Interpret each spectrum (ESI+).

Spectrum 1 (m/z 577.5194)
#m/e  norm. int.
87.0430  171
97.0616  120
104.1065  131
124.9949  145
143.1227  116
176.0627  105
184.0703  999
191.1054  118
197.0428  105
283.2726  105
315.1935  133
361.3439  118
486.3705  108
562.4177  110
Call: Low-mass fragments fit 104.1065 C5H14NO+, 87.0430 C4H7O2+. No formula scored well. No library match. RT 542 s.

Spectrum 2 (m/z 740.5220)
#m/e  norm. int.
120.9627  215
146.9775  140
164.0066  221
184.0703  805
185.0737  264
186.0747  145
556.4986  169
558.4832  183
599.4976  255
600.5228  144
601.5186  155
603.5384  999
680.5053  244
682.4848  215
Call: Best ion formula, uncertain: C41H75NO8P+. RT 567 s.

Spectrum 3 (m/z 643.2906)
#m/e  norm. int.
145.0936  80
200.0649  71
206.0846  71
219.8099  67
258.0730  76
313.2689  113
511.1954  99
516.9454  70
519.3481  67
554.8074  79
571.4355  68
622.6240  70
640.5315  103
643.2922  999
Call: Composition C33H50NaO7P2+; not identified further. Another ion of the same compound would help confirm this. RT 584 s.

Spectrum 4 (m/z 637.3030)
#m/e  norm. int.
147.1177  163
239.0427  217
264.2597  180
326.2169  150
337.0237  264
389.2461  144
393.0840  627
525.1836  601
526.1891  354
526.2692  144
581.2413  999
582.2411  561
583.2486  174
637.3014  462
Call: Mass differences fit C4H8 to 581.2413. No formula scored well. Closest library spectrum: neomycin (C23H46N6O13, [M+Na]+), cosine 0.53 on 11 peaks; too weak to name it. RT 519 s.

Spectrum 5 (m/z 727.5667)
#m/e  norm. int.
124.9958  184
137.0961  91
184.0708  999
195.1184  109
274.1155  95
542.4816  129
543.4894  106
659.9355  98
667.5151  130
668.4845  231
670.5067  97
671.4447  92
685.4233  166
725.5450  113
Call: Best ion formula, uncertain: C39H81N2NaO6P+. The call may need more than this one scan. RT 531 s.

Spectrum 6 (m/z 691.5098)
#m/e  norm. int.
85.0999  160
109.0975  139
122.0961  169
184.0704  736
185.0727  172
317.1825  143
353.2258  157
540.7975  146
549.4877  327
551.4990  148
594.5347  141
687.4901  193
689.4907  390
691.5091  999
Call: Low-mass fragments fit 122.0961 C8H12N+, 85.0999 C6H13+. No formula scored well. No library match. RT 572 s.

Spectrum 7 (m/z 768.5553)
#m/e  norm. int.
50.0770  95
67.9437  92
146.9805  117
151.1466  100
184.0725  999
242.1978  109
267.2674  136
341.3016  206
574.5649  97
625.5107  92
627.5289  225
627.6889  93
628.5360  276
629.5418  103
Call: Best ion formula, uncertain: C43H79NO8P+. Class: Glycerophospholipids. Estimated probability 0.81. RT 507 s.
Peaks:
- 151.1466 C11H19+
- 267.2674 C18H35O+
- 341.3016 C21H41O3+
- 627.5289 C41H71O4+ loss of C2H8NO4P
- 628.5360 C37H75NO4P+ loss of C6H4O4

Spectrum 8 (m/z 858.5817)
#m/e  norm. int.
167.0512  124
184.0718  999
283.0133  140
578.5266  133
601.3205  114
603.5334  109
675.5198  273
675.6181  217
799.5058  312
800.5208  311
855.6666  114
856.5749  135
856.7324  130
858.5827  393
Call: Best ion formula, uncertain: C46H85NO11P+. Estimated probability 0.57. RT 512 s.
Peaks:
- 283.0133 C15H8O4P+
- 603.5334 C39H71O4+
- 799.5058 C43H76O11P+ loss of C3H9N
- 858.5827 C46H85NO11P+ precursor

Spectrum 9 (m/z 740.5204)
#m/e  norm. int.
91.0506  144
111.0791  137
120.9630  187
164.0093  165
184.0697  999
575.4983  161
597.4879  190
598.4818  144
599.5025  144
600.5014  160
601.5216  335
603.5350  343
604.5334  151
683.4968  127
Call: Best ion formula, uncertain: C41H75NO8P+. Class: Glycerophospholipids. Estimated probability 0.74. RT 518 s.
Peaks:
- 111.0791 C7H11O+
- 164.0093 C4H7NO4P+
- 599.5025 C39H67O4+ loss of C2H8NO4P
- 601.5216 C39H69O4+ loss of C2H6NO4P
- 603.5350 C39H71O4+ loss of C2H4NO4P
- 683.4968 C39H72O7P+ loss of C2H3NO

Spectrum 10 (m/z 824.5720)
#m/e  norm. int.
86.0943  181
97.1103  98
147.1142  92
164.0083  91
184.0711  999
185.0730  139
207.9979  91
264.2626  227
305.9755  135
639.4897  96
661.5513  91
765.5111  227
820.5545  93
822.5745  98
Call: A weak lead: PC 38:5;O, C46H82NO9P, [M+H]+. A better scan would help confirm this. Estimated probability 0.67. RT 569 s.
Peaks:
- 639.4897 C34H72O8P+ loss of C12H11NO

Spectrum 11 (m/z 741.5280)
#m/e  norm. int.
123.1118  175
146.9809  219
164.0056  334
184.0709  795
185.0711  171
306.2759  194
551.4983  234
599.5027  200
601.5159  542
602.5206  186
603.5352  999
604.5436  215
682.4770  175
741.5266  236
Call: Best ion formula, uncertain: C41H75NO8P+. What was isolated is the M+1 isotope of that ion. Estimated probability 0.74. RT 533 s.

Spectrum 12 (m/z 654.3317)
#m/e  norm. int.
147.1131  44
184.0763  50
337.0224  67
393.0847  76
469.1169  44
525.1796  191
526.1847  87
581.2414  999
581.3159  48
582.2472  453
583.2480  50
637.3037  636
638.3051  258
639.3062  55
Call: Best ion formula, uncertain: C33H54NO8P2+. The call may need more than this one scan. Estimated probability 0.63. RT 520 s.
Ranked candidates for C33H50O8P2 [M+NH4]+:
- CC(C)(C)c1ccc(OP2(=O)OCC3(CO2)COP(=O)(Oc2ccc(C(C)(C)C)cc2C(C)(C)C)OC3)c(C(C)(C)C)c1 (30%)
- other (70%)
Peaks:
- 393.0847 C15H23O8P2+
- 469.1169 C21H27O8P2+ loss of C12H27N
- 525.1796 C25H35O8P2+ loss of C8H19N
- 581.2414 C29H43O8P2+ loss of C4H11N
- 581.3159 C31H51O6P2+ loss of C2H3NO2
- 637.3037 C33H51O8P2+ loss of NH3

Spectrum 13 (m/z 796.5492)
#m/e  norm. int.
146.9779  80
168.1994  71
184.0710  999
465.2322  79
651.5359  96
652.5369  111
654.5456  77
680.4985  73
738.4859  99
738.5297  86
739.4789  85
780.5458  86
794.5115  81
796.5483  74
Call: Best ion formula, uncertain: C44H79NO9P+. Estimated probability 0.74. RT 559 s.
Peaks:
- 680.4985 C39H71NO6P+ loss of C5H8O3
- 796.5483 C44H79NO9P+ precursor

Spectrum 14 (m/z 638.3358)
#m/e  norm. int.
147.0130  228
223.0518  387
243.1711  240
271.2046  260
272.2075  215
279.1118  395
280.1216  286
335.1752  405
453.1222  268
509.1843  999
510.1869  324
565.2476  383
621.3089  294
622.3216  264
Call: Best ion formula, uncertain: C33H54NO7P2+. A better scan would help confirm this. Estimated probability 0.86. RT 587 s.
Peaks:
- 271.2046 C19H27O+
- 453.1222 C21H27O7P2+ loss of C12H27N
- 509.1843 C25H35O7P2+ loss of C8H19N
- 565.2476 C29H43O7P2+ loss of C4H11N
- 621.3089 C33H51O7P2+ loss of NH3

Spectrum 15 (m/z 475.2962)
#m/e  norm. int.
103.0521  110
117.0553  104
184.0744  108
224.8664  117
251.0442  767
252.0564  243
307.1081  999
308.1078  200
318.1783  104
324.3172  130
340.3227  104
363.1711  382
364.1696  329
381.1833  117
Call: Best ion formula, uncertain: C28H44O4P+. Class: Organic phosphoric acids and derivatives. Estimated probability 0.54. RT 500 s.
Ranked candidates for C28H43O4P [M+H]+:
- CC(C)(C)CC(C)(C)c1ccc(OP(=O)(O)Oc2ccc(C(C)(C)CC(C)(C)C)cc2)cc1 (32%)
- bis(2,4-ditert-butylphenyl) hydrogen phosphate, CC(C)(C)c1ccc(OP(=O)(O)Oc2ccc(C(C)(C)C)cc2C(C)(C)C)c(C(C)(C)C)c1 (5%)
- bis(4-tert-butylphenyl) 2-ethylhexyl phosphate, CCCCC(CC)COP(=O)(Oc1ccc(C(C)(C)C)cc1)Oc1ccc(C(C)(C)C)cc1 (4%)
- other (59%)
Peaks:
- 251.0442 C12H12O4P+
- 307.1081 C16H20O4P+ loss of C12H24
- 363.1711 C20H28O4P+ loss of C8H16

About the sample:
Species named by the depositors: Homo sapiens
Instrument: maXis
Preparation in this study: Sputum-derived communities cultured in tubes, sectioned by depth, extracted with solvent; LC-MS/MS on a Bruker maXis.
Material: sputum culture section
Treatment: tobramycin
Project: 3D WinCF Tubes
Accession: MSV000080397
